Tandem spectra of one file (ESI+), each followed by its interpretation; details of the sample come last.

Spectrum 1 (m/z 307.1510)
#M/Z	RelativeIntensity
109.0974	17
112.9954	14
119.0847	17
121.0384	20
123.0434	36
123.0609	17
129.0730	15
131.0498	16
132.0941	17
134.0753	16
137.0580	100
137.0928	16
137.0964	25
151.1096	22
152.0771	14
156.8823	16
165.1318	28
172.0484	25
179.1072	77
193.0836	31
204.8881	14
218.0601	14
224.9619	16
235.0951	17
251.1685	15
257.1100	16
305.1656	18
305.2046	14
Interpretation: Best ion formula, uncertain: C15H24NaO5+. A better scan would help confirm this. Estimated probability 0.71. tR 213 s.
Assigned peaks: 179.1072 C11H15O2+; 151.1096 C8H16NaO+; 137.0964 C9H13O+; 137.0928 C7H14NaO+; 131.0498 C9H7O+; 123.0434 C7H7O2+; 119.0847 C9H11+

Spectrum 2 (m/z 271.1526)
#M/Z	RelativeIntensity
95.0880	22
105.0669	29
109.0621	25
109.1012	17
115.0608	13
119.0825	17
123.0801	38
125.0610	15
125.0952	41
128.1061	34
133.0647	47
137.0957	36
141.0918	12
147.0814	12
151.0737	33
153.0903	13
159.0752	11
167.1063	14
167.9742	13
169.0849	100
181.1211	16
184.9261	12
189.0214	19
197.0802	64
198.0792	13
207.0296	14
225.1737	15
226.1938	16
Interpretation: Likely formula C14H22O5 ([M+H]+, ion C14H23O5+). Estimated probability 0.75. tR 214 s.
Possible structures for C14H22O5 [M+H]+ (probability): diethyl 5-oxocyclooctane-1,1-dicarboxylate, CCOC(=O)C1(C(=O)OCC)CCCC(=O)CCC1, p=9%; CCOC(=O)C1(C(=O)OCC)CC2COC(C)C2C1, p=5%; none of these, p=86%
Assigned peaks: 197.0802 C10H13O4+ (C4H10O lost); 181.1211 C11H17O2+ (C3H6O3 lost); 169.0849 C9H13O3+; 167.1063 C10H15O2+; 153.0903 C9H13O2+; 151.0737 C9H11O2+; 141.0918 C8H13O2+; 137.0957 C9H13O+; 133.0647 C9H9O+; 125.0952 C8H13O+; 123.0801 C8H11O+; 109.1012 C8H13+

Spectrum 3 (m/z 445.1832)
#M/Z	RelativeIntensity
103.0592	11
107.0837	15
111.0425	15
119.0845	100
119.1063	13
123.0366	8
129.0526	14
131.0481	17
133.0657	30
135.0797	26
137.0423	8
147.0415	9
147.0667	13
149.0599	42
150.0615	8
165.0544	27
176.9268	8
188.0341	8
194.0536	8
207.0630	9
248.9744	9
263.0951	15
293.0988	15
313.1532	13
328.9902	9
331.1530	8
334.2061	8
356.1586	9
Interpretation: Best ion formula, uncertain: C24H29O8+. Estimated probability 0.52. tR 223 s.
Possible structures for C24H28O8 [M+H]+ (probability): Cc1ccc(C2OC3COC(c4ccc(C)c(C(=O)O)c4)OC3C(C(O)CO)O2)cc1C (in silico), p=11%; none of these, p=89%
Assigned peaks: 331.1530 C19H23O5+; 293.0988 C15H17O6+; 207.0630 C11H11O4+; 165.0544 C9H9O3+; 149.0599 C9H9O2+; 135.0797 C9H11O+; 133.0657 C9H9O+; 131.0481 C9H7O+; 119.1063 C6H15O2+; 119.0845 C9H11+; 111.0425 C6H7O2+; 107.0837 C8H11+

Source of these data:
Sample origin: Homo sapiens
MS platform: maXis
Sample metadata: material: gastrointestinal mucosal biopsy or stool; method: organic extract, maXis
Project: Human dataset
Keywords: Human, Gastrointestinal tract
